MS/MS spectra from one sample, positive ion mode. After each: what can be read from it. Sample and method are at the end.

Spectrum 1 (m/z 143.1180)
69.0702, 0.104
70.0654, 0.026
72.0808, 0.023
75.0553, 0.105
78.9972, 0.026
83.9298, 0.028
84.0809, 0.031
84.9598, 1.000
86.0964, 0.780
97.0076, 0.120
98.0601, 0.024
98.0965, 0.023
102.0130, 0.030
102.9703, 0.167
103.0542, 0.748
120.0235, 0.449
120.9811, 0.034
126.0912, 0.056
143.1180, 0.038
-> Ion formula probably C7H15N2O+. May be an in-source fragment. Much of the strong signal is not assigned to this ion. It comes off at 34 s.

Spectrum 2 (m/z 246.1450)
69.0702, 0.121 C5H9+
70.0292, 0.055 C3H4NO+
70.0655, 0.135 C4H8N+
72.0811, 0.247 C4H10N+
84.0449, 0.073 C4H6NO+
84.0809, 0.129 C5H10N+
86.0965, 0.689 C5H12N+
87.0314, 0.056
87.0553, 0.258 C3H7N2O+
110.0234, 0.070 C5H4NO2+
113.1074, 0.062 C6H13N2+
118.0858, 0.056 C5H12NO2+
129.1019, 0.068 C6H13N2O+
130.0863, 0.080 C6H12NO2+
131.0575, 0.249
132.1017, 0.083 C6H14NO2+
141.1022, 0.329 C7H13N2O+
166.0864, 0.497 C9H12NO2+ loss of CH8N2O2
174.0351, 0.052
182.1174, 0.279
183.1133, 0.083 C9H15N2O2+ loss of CH5NO2
187.1077, 0.268 C8H15N2O3+ loss of C2H5NO
200.1275, 1.000
212.0911, 0.463
218.1398, 0.106
228.1230, 0.429
229.1190, 0.229 C10H17N2O4+ loss of NH3
-> Ion C10H20N3O4+, likely [M+H]+ of C10H19N3O4; structure open. Likely class: Carboxylic acids and derivatives. It comes off at 34 s.

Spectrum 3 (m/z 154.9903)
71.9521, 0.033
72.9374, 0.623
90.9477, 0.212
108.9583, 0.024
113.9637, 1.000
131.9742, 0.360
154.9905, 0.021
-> Likely inorganic or metal-containing ion. It comes off at 35 s.

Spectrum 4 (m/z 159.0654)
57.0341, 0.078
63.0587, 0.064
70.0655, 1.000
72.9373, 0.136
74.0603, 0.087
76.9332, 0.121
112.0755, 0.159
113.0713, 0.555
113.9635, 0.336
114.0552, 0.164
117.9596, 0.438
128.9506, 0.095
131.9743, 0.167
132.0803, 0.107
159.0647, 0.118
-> Small ions: 114.0552 C5H8NO2+, 113.0713 C5H9N2O+, 57.0341 C3H5O+. It comes off at 36 s.

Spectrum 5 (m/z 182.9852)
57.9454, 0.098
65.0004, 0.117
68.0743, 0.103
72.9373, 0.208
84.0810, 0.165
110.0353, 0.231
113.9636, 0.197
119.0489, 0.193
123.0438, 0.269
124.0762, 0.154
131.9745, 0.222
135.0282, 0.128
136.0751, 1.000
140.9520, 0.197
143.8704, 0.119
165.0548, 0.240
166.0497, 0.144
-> Reads as iron adduct ion (FeC5H7N2O2+). A better scan would help confirm this. It comes off at 37 s.

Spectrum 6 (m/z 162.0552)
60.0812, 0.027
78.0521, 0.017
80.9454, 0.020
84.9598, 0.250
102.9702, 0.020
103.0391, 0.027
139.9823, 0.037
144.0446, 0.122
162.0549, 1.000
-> Ion formula C9H8NO2+; adduct and structure open. It comes off at 38 s.

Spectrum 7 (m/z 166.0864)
84.9598, 0.261
102.9704, 0.041
103.0540, 0.041 C8H7+ loss of CH5NO2
120.0808, 1.000 C8H10N+ phenylalanine immonium
121.0843, 0.051
131.0490, 0.030
142.9668, 0.139
166.0862, 0.031 C9H12NO2+ precursor
-> Likely Phenylalanine, NC(Cc1ccccc1)C(=O)O (C9H11NO2, [M+H]+). Likely class: Carboxylic acids and derivatives. It comes off at 39 s.
Possible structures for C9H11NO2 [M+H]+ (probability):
- Phenylalanine, NC(Cc1ccccc1)C(=O)O 0.89
- something else 0.11

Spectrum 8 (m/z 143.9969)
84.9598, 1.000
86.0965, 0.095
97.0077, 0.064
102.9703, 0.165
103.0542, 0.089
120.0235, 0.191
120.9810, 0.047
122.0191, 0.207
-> Likely inorganic or metal-containing ion. A better scan would help confirm this. It comes off at 40 s.

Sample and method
Organism or sample type: Rattus
Instrument: Q Exactive
Preparation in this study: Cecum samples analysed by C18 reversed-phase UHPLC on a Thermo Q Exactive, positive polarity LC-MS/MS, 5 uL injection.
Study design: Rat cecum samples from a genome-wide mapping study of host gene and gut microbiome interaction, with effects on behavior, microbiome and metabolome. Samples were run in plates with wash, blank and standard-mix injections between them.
Material: cecum
Method: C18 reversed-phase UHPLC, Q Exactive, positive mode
Title: SEED - Rat Cecum
Tags: SEED, CMI, rat, cecum
